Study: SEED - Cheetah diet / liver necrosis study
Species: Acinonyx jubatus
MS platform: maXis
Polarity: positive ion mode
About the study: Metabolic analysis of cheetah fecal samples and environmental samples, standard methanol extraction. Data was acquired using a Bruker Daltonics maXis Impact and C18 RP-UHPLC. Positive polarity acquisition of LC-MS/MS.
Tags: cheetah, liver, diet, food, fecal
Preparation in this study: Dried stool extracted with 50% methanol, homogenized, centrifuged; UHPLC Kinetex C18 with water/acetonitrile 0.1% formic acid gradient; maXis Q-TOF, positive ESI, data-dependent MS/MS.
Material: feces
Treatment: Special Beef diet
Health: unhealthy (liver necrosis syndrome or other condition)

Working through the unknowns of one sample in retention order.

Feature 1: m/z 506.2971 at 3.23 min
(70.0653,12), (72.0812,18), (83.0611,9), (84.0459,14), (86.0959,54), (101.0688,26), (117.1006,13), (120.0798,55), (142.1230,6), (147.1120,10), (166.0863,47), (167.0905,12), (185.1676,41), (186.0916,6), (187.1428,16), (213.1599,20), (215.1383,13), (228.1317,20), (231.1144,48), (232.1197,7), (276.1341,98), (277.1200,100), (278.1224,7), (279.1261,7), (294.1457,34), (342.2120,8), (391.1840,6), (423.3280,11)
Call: Assigned ions: 294.1457 C14H20N3O4+, 276.1341 C14H18N3O3+, 166.0863 C9H12NO2+, 86.0959 C5H12N+. Ion C25H40N5O6+, likely [M+H]+ of C25H39N5O6; structure open.
Possible structures for C25H39N5O6 [M+H]+ (probability): CCC(C)C(N)C(=O)NC(C(=O)NC(CCC(N)=O)C(=O)NC(Cc1ccccc1)C(=O)O)C(C)C (in silico), p=0.20; something else, p=0.80

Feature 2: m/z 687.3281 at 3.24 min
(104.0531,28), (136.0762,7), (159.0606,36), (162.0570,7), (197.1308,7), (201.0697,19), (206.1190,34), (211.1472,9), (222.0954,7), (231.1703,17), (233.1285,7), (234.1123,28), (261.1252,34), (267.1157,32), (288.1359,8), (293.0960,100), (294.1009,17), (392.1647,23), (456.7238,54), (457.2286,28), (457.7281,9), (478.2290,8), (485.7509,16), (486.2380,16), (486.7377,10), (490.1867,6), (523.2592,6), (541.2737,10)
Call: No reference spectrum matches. No formula scored well. Low-mass fragments fit 136.0762 C8H10NO+.

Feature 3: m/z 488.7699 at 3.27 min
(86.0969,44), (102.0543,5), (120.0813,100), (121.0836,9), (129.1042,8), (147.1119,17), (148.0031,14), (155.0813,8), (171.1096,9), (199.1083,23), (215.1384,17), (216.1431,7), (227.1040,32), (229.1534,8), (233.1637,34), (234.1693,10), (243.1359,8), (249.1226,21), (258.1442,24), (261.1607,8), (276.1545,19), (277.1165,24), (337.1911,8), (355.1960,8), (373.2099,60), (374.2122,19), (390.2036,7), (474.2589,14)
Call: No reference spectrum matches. No formula scored well. Low-mass fragments fit 155.0813 C7H11N2O2+, 120.0813 C8H10N+, 86.0969 C5H12N+. Possible markers: 120.0813 (phenylalanine immonium), 86.0969 (leucine or isoleucine immonium).
